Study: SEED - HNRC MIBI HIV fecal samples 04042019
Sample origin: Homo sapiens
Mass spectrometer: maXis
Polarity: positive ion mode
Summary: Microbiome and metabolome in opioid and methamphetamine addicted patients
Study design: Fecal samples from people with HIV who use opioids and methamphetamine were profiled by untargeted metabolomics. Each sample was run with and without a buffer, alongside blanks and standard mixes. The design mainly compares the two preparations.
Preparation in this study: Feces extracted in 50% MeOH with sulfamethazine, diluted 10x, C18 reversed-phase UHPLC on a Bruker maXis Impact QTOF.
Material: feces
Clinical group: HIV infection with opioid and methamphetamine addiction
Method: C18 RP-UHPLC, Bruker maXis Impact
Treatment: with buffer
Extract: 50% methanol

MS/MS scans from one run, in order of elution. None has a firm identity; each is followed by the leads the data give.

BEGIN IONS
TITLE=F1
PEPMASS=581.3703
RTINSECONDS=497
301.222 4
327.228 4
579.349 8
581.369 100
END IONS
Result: Best ion formula, uncertain: C30H54NaO9+. This ion alone may not settle the call.

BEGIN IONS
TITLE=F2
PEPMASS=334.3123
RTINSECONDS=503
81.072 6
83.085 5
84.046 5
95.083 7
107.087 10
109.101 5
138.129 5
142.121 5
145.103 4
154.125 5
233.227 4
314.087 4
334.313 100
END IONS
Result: The ion is C22H40NO+. A better scan would help confirm this. Confidence 0.94.
Peak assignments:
334.313 precursor
233.227 C17H29+
142.121 C8H16NO+
138.129 C9H16N+
109.101 C8H13+
107.087 C8H11+
83.085 C6H11+

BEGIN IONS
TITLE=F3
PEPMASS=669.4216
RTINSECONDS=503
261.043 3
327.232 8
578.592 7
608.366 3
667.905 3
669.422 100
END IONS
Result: The ion is C34H62NaO11+. This ion alone may not settle the call.

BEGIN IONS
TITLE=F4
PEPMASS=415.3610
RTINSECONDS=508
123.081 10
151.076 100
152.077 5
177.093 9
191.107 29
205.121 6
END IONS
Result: Likely formula C28H46O2 ([M+H]+, ion C28H47O2+). Class: Prenol lipids. Confidence 0.70.
Peak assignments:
205.121 C13H17O2+
191.107 C12H15O2+
177.093 C11H13O2+
151.076 C9H11O2+
123.081 C8H11O+
Possible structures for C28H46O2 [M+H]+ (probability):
CC(C)=CCCC(C)CCCC(C)CCCC1(C)CCc2cc(O)c(C)c(C)c2O1 (0.28)
CC(C)=CCCC(C)CCCC(C)CCCC1(C)CCc2c(C)c(O)cc(C)c2O1 (0.13)
other (0.59)

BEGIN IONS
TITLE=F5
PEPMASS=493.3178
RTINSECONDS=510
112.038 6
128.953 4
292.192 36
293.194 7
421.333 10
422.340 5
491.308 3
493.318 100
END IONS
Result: Best ion formula, uncertain: C26H46NaO7+. This ion alone may not settle the call.

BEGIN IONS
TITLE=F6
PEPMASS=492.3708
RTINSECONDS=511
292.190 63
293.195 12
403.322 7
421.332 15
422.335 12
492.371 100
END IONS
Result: Best ion formula, uncertain: C27H51NNaO5+. Class: Carboxylic acids and derivatives. A better scan would help confirm this. Confidence 0.74.
Peak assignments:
492.371 precursor
403.322 C26H43O3+ loss of CH8NNaO2
292.190 C15H27NNaO3+

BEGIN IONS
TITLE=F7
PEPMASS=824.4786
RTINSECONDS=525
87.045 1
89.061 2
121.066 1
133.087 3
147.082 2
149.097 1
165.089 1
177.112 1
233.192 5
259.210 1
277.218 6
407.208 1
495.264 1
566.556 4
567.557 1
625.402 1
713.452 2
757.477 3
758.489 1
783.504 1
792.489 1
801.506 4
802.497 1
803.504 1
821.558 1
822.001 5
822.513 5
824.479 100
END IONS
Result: Small ions: 89.061 C4H9O2+, 87.045 C4H7O2+. Often a marker: 89.061 (polyethylene glycol unit); isomers are possible.

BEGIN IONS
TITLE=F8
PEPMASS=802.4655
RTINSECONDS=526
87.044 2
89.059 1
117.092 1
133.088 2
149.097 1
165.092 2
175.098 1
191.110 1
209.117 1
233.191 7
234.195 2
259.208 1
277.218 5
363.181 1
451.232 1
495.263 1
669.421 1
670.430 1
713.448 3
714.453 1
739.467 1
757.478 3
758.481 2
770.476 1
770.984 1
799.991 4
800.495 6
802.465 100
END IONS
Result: Small ions: 117.092 C6H13O2+, 89.059 C4H9O2+, 87.044 C4H7O2+.

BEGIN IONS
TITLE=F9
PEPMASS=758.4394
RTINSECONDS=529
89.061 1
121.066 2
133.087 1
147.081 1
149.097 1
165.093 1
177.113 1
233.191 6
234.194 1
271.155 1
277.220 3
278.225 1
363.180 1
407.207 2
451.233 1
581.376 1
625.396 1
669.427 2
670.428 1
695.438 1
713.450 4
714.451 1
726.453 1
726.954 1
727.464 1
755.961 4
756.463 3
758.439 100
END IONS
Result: Neutral losses: CO2 to 714.451. Small ions: 89.061 C4H9O2+.

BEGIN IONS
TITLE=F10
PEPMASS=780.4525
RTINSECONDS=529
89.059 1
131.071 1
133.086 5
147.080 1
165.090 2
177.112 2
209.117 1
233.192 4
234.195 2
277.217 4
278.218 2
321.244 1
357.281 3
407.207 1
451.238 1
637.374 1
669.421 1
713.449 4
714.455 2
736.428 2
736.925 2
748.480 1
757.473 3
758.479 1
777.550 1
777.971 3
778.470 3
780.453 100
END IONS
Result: Small ions: 89.059 C4H9O2+. Often a marker: 89.059 (polyethylene glycol unit); isomers are possible.

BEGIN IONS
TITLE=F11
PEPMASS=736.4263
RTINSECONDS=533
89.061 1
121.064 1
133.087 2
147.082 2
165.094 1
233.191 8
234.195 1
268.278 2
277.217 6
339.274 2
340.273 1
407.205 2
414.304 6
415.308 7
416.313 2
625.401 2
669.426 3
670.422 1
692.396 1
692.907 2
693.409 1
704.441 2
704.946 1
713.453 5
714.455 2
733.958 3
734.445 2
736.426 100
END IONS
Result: Candidate ion formulas, none certain: C39H62NO12+ (68% of fragment height).

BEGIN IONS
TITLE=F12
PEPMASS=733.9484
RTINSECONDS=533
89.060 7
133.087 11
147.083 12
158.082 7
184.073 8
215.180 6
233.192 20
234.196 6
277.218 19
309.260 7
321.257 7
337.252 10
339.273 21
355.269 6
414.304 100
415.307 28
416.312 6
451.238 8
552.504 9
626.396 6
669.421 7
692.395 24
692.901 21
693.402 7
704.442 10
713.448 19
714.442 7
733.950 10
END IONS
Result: Small ions: 89.060 C4H9O2+.

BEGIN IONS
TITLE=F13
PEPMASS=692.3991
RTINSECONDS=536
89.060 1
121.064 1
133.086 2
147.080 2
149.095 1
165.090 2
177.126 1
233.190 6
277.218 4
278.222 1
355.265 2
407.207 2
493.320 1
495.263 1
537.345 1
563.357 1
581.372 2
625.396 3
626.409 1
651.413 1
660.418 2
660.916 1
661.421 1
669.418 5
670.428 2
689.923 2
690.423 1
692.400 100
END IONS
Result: Neutral losses: C5H7NO3 to 563.357. Small ions: 89.060 C4H9O2+. Often a marker: 89.060 (polyethylene glycol unit); isomers are possible.

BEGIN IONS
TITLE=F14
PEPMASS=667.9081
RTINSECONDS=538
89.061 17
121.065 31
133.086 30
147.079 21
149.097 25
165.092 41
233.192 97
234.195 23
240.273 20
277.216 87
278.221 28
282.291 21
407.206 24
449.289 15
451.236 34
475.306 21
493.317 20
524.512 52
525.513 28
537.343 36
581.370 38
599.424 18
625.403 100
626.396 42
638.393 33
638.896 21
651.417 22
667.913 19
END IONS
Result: Small ions: 89.061 C4H9O2+. Often a marker: 89.061 (polyethylene glycol unit); isomers are possible.

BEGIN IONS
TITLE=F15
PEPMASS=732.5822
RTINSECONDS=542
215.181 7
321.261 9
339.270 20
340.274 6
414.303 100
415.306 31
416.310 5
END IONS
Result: Likely formula C44H77NO7 ([M+H]+, ion C44H78NO7+). Confidence 0.87.
Peak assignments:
414.303 C26H40NO3+
339.270 C24H35O+
321.261 C17H37O5+
215.181 C16H23+
Possible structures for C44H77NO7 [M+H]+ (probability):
CCCCCCC(O)CCCCCCCCCCC(=O)OC1CCC2(C)C(CCC3C2CC(O)C2(C)C(C(C)CCC(=O)NCC(=O)O)CCC32)C1 (in silico) (0.16)
other (0.84)
